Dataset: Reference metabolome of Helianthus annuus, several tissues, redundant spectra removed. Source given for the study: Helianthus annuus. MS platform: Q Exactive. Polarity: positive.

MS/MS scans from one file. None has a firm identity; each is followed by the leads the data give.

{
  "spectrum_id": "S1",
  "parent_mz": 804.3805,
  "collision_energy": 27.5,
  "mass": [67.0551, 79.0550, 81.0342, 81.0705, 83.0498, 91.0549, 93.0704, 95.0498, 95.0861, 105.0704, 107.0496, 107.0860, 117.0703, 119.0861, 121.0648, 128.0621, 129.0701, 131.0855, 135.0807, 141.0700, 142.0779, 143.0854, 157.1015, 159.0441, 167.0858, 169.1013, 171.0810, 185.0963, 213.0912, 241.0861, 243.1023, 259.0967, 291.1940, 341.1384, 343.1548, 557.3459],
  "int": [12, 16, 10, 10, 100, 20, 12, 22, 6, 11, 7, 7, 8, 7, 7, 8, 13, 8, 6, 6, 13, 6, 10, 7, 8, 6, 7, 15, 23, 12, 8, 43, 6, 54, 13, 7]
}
Ion C41H58NO15+, likely [M+NH4]+ of C41H54O15; structure open.
Peaks: m/z 67.0551 C5H7+; m/z 79.0550 C6H7+; m/z 81.0342 C5H5O+; m/z 81.0705 C6H9+; m/z 83.0498 C5H7O+; m/z 91.0549 C7H7+; m/z 93.0704 C7H9+; m/z 95.0498 C6H7O+; m/z 95.0861 C7H11+; m/z 105.0704 C8H9+; m/z 107.0496 C7H7O+; m/z 107.0860 C8H11+; m/z 117.0703 C9H9+; m/z 119.0861 C9H11+; m/z 121.0648 C8H9O+; m/z 129.0701 C10H9+; m/z 131.0855 C10H11+; m/z 135.0807 C9H11O+; m/z 141.0700 C11H9+; m/z 142.0779 C11H10+•; m/z 143.0854 C11H11+; m/z 157.1015 C12H13+; m/z 159.0441 C10H7O2+; m/z 167.0858 C13H11+; m/z 169.1013 C13H13+; m/z 171.0810 C12H11O+; m/z 185.0963 C13H13O+; m/z 213.0912 C14H13O2+; m/z 241.0861 C15H13O3+; m/z 243.1023 C15H15O3+; m/z 259.0967 C15H15O4+; m/z 341.1384 C20H21O5+; m/z 343.1548 C20H23O5+

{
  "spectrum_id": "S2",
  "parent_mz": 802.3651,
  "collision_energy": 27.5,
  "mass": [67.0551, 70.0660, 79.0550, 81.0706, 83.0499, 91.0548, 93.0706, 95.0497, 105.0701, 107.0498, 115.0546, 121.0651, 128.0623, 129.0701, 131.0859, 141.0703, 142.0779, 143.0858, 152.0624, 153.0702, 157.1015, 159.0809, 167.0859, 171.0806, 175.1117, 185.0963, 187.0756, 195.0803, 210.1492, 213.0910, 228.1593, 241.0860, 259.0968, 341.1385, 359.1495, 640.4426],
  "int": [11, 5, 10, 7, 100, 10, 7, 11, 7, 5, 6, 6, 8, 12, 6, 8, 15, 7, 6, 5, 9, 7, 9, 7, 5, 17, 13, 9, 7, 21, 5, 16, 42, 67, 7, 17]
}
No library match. No confident formula. Low-mass fragments fit 171.0806 C12H11O+, 157.1015 C12H13+, 143.0858 C11H11+, 141.0703 C11H9+, 131.0859 C10H11+, 129.0701 C10H9+, 121.0651 C8H9O+, 115.0546 C9H7+, 107.0498 C7H7O+, 105.0701 C8H9+, 95.0497 C6H7O+, 93.0706 C7H9+, 91.0548 C7H7+, 83.0499 C5H7O+, 81.0706 C6H9+, 79.0550 C6H7+.

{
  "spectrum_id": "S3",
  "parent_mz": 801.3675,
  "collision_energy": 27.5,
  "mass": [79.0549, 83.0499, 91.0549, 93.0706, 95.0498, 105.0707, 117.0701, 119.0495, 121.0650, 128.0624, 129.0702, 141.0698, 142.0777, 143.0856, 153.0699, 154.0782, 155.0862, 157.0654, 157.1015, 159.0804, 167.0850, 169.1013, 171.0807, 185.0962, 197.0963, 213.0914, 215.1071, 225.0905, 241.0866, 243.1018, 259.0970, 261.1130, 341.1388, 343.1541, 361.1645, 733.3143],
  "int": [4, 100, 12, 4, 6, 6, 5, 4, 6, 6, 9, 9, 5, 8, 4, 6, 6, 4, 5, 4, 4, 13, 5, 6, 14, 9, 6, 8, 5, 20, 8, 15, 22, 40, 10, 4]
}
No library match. No confident formula. Low-mass fragments fit 169.1013 C13H13+, 155.0862 C12H11+, 143.0856 C11H11+, 141.0698 C11H9+, 129.0702 C10H9+, 121.0650 C8H9O+, 105.0707 C8H9+, 95.0498 C6H7O+, 91.0549 C7H7+, 83.0499 C5H7O+.

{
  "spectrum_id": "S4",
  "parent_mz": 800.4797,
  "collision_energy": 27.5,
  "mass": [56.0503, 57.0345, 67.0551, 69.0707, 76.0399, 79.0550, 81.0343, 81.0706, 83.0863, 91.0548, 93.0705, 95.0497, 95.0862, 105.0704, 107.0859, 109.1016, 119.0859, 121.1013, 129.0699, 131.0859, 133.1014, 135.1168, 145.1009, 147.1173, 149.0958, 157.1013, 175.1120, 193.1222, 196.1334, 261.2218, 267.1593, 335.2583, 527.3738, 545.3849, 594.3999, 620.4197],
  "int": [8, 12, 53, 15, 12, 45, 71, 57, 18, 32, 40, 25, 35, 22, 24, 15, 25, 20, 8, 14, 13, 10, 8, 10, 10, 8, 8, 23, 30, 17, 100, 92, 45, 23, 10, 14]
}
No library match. No confident formula. Low-mass fragments fit 157.1013 C12H13+, 147.1173 C11H15+, 135.1168 C10H15+, 133.1014 C10H13+, 131.0859 C10H11+, 129.0699 C10H9+, 121.1013 C9H13+, 119.0859 C9H11+, 109.1016 C8H13+, 107.0859 C8H11+, 105.0704 C8H9+, 95.0862 C7H11+, 95.0497 C6H7O+, 93.0705 C7H9+, 91.0548 C7H7+, 83.0863 C6H11+, 81.0706 C6H9+, 76.0399 C2H6NO2+. Often a marker: 91.0548 (benzyl or tropylium); isomers are possible.

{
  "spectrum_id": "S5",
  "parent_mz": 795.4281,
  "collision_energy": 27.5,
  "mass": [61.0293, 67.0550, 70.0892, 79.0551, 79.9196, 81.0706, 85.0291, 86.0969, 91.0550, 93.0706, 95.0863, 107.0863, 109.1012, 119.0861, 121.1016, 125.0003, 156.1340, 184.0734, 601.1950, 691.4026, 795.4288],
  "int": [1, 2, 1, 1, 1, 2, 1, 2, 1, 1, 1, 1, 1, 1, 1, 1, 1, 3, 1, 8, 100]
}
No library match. No confident formula. Low-mass fragments fit 121.1016 C9H13+, 119.0861 C9H11+, 109.1012 C8H13+, 107.0863 C8H11+, 95.0863 C7H11+, 93.0706 C7H9+, 91.0550 C7H7+, 86.0969 C5H12N+, 85.0291 C4H5O2+, 81.0706 C6H9+. Often a marker: 91.0550 (benzyl or tropylium); isomers are possible.

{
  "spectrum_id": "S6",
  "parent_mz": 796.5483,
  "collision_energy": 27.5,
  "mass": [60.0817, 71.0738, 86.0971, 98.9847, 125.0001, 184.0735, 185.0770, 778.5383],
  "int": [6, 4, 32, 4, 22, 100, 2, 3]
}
Ion C44H79NO9P+, likely [M+H]+ of C44H78NO9P; structure open. Likely class: Glycerophospholipids.
Peaks: m/z 60.0817 C3H10N+; m/z 86.0971 C5H12N+; m/z 98.9847 H4O4P+; m/z 125.0001 C2H6O4P+; m/z 184.0735 C5H15NO4P+

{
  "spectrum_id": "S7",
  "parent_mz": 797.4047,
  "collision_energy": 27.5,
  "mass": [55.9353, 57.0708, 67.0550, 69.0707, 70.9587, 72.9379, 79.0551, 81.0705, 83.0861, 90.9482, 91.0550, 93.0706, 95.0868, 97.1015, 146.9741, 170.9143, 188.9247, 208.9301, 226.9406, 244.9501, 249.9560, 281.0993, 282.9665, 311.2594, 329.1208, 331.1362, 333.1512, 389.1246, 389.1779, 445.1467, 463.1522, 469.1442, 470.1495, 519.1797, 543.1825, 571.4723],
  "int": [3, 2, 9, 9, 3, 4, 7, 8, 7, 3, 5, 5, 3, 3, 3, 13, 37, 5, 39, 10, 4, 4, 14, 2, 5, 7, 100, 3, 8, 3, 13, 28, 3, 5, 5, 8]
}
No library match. No confident formula. Low-mass fragments fit 91.0550 C7H7+, 83.0861 C6H11+, 81.0705 C6H9+.

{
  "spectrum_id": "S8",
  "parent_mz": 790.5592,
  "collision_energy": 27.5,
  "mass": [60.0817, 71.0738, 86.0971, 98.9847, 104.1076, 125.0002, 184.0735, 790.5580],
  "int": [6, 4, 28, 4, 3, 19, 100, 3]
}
Tentatively the lipid PC 34:2;O2 (C42H80NO10P, [M+H]+).
Peaks: m/z 60.0817 C3H10N+; m/z 86.0971 C5H12N+; m/z 125.0002 C2H6O4P+; m/z 184.0735 C5H15NO4P+; m/z 790.5580 precursor

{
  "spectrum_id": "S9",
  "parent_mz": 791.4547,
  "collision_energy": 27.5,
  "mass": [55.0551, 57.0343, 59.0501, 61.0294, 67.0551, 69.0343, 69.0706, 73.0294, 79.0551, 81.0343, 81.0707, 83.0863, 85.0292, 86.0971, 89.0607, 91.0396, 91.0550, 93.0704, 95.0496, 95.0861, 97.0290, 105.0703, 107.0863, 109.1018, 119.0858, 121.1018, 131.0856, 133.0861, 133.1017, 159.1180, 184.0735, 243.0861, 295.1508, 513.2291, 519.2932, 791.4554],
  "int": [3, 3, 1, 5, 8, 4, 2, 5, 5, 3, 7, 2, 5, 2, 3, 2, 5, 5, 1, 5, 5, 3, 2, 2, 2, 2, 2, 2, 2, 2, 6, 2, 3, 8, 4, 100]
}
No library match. No confident formula. Low-mass fragments fit 133.1017 C10H13+, 133.0861 C6H13O3+, 131.0856 C10H11+, 121.1018 C9H13+, 119.0858 C9H11+, 109.1018 C8H13+, 107.0863 C8H11+, 105.0703 C8H9+, 97.0290 C5H5O2+, 95.0861 C7H11+, 95.0496 C6H7O+, 93.0704 C7H9+, 91.0550 C7H7+, 91.0396 C3H7O3+, 86.0971 C5H12N+, 83.0863 C6H11+. Often a marker: 133.0861 (polyethylene glycol unit), 91.0550 (benzyl or tropylium); isomers are possible.

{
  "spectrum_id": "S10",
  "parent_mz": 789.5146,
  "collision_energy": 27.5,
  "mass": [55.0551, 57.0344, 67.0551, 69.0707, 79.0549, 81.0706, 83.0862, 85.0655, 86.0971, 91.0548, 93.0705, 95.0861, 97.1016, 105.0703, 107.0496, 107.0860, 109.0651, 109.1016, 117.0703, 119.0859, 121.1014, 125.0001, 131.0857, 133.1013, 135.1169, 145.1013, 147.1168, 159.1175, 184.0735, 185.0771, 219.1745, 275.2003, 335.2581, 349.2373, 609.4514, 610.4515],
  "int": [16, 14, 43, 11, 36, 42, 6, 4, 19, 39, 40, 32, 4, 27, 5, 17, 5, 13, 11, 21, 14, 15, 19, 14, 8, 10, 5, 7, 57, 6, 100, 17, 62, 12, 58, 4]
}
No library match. No confident formula. Neutral losses: C6H12O6 to 609.4514. Low-mass fragments fit 159.1175 C12H15+, 145.1013 C11H13+, 135.1169 C10H15+, 133.1013 C10H13+, 131.0857 C10H11+, 121.1014 C9H13+, 119.0859 C9H11+, 117.0703 C9H9+, 109.1016 C8H13+, 109.0651 C7H9O+, 107.0860 C8H11+, 107.0496 C7H7O+, 105.0703 C8H9+, 95.0861 C7H11+, 93.0705 C7H9+, 91.0548 C7H7+, 86.0971 C5H12N+, 83.0862 C6H11+, 81.0706 C6H9+, 79.0549 C6H7+. Often a marker: 91.0548 (benzyl or tropylium); isomers are possible.

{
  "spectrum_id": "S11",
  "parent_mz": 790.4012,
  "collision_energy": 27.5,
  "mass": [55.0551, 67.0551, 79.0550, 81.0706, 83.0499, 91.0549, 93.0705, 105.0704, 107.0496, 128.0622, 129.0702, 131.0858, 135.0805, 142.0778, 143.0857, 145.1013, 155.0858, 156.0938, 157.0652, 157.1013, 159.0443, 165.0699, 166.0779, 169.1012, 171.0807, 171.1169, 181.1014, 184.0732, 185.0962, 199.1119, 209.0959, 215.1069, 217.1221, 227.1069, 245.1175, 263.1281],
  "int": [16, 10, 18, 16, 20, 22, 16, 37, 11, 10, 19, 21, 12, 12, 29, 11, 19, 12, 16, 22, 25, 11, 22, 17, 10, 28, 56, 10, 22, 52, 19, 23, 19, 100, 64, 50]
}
Ion formula probably C41H60NO14+.
Peaks: m/z 55.0551 C4H7+; m/z 67.0551 C5H7+; m/z 79.0550 C6H7+; m/z 81.0706 C6H9+; m/z 83.0499 C5H7O+; m/z 91.0549 C7H7+; m/z 93.0705 C7H9+; m/z 105.0704 C8H9+; m/z 107.0496 C7H7O+; m/z 128.0622 C10H8+•; m/z 129.0702 C10H9+; m/z 131.0858 C10H11+; m/z 135.0805 C9H11O+; m/z 142.0778 C11H10+•; m/z 143.0857 C11H11+; m/z 145.1013 C11H13+; m/z 155.0858 C12H11+; m/z 156.0938 C12H12+•; m/z 157.0652 C11H9O+; m/z 157.1013 C12H13+; m/z 159.0443 C10H7O2+; m/z 165.0699 C13H9+; m/z 166.0779 C13H10+•; m/z 169.1012 C13H13+; m/z 171.0807 C12H11O+; m/z 171.1169 C13H15+; m/z 181.1014 C14H13+; m/z 184.0732 C9H12O4+•; m/z 185.0962 C13H13O+; m/z 199.1119 C14H15O+; m/z 209.0959 C15H13O+; m/z 215.1069 C14H15O2+; m/z 217.1221 C14H17O2+; m/z 227.1069 C15H15O2+; m/z 245.1175 C15H17O3+; m/z 263.1281 C15H19O4+

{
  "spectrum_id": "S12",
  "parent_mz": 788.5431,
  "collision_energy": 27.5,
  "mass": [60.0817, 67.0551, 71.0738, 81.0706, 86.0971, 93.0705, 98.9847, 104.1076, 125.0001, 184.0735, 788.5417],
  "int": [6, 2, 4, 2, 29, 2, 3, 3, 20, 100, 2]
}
Probably PS 36:2, C42H78NO10P, as [M+H]+.
Peaks: m/z 60.0817 C3H10N+; m/z 86.0971 C5H12N+; m/z 125.0001 C2H6O4P+; m/z 184.0735 C5H15NO4P+; m/z 788.5417 precursor

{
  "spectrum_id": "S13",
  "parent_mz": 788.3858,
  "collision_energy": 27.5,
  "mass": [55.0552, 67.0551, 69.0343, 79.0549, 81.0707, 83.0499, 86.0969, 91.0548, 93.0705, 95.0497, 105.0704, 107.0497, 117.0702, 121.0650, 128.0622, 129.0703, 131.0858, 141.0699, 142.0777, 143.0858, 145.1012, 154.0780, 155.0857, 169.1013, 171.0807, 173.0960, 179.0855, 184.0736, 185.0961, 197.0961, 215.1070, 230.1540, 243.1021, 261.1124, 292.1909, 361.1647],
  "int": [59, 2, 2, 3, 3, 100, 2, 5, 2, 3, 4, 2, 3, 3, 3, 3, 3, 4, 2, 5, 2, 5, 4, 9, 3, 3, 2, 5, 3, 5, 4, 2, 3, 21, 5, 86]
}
Ion formula probably C41H58NO14+.
Peaks: m/z 55.0552 C4H7+; m/z 83.0499 C5H7O+; m/z 91.0548 C7H7+; m/z 105.0704 C8H9+; m/z 141.0699 C11H9+; m/z 143.0858 C11H11+; m/z 169.1013 C13H13+; m/z 197.0961 C14H13O+; m/z 215.1070 C14H15O2+; m/z 261.1124 C15H17O4+; m/z 292.1909 C17H26NO3+; m/z 361.1647 C20H25O6+

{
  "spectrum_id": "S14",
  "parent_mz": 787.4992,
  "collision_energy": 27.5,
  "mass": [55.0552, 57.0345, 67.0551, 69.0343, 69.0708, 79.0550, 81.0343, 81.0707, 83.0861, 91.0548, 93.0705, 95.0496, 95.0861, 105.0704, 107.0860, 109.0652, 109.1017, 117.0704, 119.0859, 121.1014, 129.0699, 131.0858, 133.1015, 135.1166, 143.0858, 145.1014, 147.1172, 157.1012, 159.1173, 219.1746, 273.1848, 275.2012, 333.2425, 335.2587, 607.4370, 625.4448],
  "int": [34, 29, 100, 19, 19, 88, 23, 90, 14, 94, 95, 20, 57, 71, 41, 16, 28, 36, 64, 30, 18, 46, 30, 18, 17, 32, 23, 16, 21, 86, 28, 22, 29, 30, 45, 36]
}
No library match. No confident formula. Neutral losses: C6H12O6 to 607.4370. Low-mass fragments fit 159.1173 C12H15+, 157.1012 C12H13+, 147.1172 C11H15+, 145.1014 C11H13+, 143.0858 C11H11+, 133.1015 C10H13+, 131.0858 C10H11+, 129.0699 C10H9+, 121.1014 C9H13+, 119.0859 C9H11+, 117.0704 C9H9+, 109.1017 C8H13+, 109.0652 C7H9O+, 107.0860 C8H11+, 105.0704 C8H9+, 95.0861 C7H11+, 95.0496 C6H7O+, 93.0705 C7H9+, 91.0548 C7H7+, 83.0861 C6H11+, 79.0550 C6H7+. Often a marker: 91.0548 (benzyl or tropylium); isomers are possible.

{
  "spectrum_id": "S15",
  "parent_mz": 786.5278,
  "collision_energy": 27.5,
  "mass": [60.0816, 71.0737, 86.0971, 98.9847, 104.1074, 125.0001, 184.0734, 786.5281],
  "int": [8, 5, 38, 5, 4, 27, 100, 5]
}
Probably PC 34:4;O2, C42H76NO10P, as [M+H]+.
Peaks: m/z 60.0816 C3H10N+; m/z 86.0971 C5H12N+; m/z 98.9847 H4O4P+; m/z 125.0001 C2H6O4P+; m/z 184.0734 C5H15NO4P+; m/z 786.5281 precursor

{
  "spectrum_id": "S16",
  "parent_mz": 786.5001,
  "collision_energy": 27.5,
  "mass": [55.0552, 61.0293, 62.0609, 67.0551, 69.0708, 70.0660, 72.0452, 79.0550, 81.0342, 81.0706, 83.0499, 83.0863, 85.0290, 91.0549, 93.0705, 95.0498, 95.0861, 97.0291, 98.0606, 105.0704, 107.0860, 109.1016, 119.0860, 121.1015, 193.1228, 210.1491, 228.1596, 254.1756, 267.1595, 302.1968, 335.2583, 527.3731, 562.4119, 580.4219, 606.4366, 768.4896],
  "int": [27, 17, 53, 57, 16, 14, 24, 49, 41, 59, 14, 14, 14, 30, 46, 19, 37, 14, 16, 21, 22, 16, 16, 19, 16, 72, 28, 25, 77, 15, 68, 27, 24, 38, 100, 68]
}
Ion formula probably C41H72NO13+.
Peaks: m/z 55.0552 C4H7+; m/z 61.0293 C2H5O2+; m/z 62.0609 C2H8NO+; m/z 67.0551 C5H7+; m/z 69.0708 C5H9+; m/z 70.0660 C4H8N+; m/z 72.0452 C3H6NO+; m/z 79.0550 C6H7+; m/z 81.0342 C5H5O+; m/z 81.0706 C6H9+; m/z 83.0499 C5H7O+; m/z 83.0863 C6H11+; m/z 85.0290 C4H5O2+; m/z 91.0549 C7H7+; m/z 93.0705 C7H9+; m/z 95.0498 C6H7O+; m/z 95.0861 C7H11+; m/z 97.0291 C5H5O2+; m/z 98.0606 C5H8NO+; m/z 105.0704 C8H9+; m/z 107.0860 C8H11+; m/z 109.1016 C8H13+; m/z 119.0860 C9H11+; m/z 121.1015 C9H13+; m/z 193.1228 C12H17O2+; m/z 210.1491 C12H20NO2+; m/z 228.1596 C12H22NO3+; m/z 254.1756 C14H24NO3+; m/z 267.1595 C15H23O4+; m/z 302.1968 C15H28NO5+; m/z 335.2583 C21H35O3+; m/z 562.4119 C33H56NO6+; m/z 580.4219 C33H58NO7+; m/z 606.4366 C35H60NO7+; m/z 768.4896 C41H70NO12+ (H2O lost)
